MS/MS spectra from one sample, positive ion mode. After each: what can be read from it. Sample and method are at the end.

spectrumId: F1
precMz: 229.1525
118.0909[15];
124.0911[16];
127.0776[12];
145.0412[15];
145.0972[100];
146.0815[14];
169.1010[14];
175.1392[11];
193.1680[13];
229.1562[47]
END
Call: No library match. Ranked ion formulas (unconfirmed): C11H21N2O3+ (score 0.15, explains 42%). Observed at 289 s.

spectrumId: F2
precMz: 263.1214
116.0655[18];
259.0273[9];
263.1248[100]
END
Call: Best ion formula, uncertain: C13H20NaO4+. Another ion of the same compound would help confirm this. Observed at 297 s.

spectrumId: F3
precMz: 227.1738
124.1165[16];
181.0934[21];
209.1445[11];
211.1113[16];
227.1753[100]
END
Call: Best ion formula, uncertain: C12H23N2O2+. May be an in-source fragment. Observed at 311 s.

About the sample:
Organism or sample type: Staphylococcus capitis
Acquired on: maXis
Study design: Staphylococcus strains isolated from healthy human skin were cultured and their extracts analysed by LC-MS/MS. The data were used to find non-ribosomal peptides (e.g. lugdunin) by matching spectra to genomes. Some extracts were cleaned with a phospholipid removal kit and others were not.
Medium: Tryptic Soy Broth
Setting: healthy human skin isolate
Material: bacterial culture supernatant extract
Extract: methanol
Project: Staphylococcus healthy skin isolates
Repository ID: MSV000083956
